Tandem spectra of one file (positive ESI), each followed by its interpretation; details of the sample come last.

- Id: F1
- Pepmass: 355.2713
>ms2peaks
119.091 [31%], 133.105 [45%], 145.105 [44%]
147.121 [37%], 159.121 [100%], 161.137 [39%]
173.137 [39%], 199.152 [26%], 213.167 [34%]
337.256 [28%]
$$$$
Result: Candidate ion formulas, none certain: C21H39O2S+, score 0.21. Elutes at 5.1 min.

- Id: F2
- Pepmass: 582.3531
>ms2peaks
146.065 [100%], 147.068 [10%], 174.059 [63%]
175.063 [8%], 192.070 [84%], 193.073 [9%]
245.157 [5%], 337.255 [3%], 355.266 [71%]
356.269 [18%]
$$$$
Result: Ion formula probably C30H50N3O6S+. What was isolated is the M+2 isotope of that ion. Elutes at 6.3 min.

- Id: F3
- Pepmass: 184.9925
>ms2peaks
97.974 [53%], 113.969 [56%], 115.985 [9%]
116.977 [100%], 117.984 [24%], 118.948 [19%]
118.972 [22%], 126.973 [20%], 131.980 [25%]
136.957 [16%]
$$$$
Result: Reads as inorganic or metal-containing ion. Elutes at 12.4 min.

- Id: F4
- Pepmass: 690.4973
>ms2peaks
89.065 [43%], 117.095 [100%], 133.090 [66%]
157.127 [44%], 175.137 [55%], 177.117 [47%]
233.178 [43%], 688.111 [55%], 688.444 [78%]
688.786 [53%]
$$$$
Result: Unassigned. Elutes at 9.1 min.

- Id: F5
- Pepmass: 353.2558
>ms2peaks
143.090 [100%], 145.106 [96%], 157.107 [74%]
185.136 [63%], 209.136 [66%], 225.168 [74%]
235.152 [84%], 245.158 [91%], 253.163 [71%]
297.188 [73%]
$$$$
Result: Candidate ion formulas, none certain: C21H37O2S+, score 0.23. Elutes at 5.1 min.

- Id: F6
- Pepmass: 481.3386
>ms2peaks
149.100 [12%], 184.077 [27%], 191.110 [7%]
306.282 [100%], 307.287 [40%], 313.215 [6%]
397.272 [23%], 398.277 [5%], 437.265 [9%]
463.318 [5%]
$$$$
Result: Candidate ion formulas, none certain: C25H45N4O5+, score 0.16. Elutes at 6.3 min.

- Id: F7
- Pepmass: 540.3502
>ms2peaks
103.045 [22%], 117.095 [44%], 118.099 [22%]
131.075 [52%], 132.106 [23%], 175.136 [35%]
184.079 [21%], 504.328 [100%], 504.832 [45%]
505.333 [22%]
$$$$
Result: Neutral losses: 2 H2O to 504.328. Small ions: 118.099 C4H12N3O+. Elutes at 7.1 min.

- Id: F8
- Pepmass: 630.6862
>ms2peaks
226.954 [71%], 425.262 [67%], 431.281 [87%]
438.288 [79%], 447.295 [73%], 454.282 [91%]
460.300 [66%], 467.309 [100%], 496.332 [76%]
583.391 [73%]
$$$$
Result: Reads as inorganic or metal-containing ion. This scan alone may not settle the call. Elutes at 11.6 min.

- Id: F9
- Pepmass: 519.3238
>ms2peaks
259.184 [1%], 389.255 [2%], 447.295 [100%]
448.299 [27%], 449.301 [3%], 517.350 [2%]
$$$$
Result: Candidate ion formulas, none certain: C32H43N2O4+, score 0.14. Elutes at 5.2 min.

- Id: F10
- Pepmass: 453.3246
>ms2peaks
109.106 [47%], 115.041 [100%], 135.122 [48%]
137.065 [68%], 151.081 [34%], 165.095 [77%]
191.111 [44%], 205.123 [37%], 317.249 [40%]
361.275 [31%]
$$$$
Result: Ion formula probably C24H46NaO6+. This scan alone may not settle the call. Elutes at 7.0 min.

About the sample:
Organism: Mus musculus
Mass spectrometer: impact
Material: feces
Infection phase: post
Extract: 50% methanol
Time: day 35 post-infection
Method: LC-MS C18 positive ESI, maXis Impact
Treatment: Trypanosoma cruzi infection (CL+Luc)
Health: Chagas disease (infected)
Latitude and longitude as deposited: 32.84 N, 117.26 W
Repository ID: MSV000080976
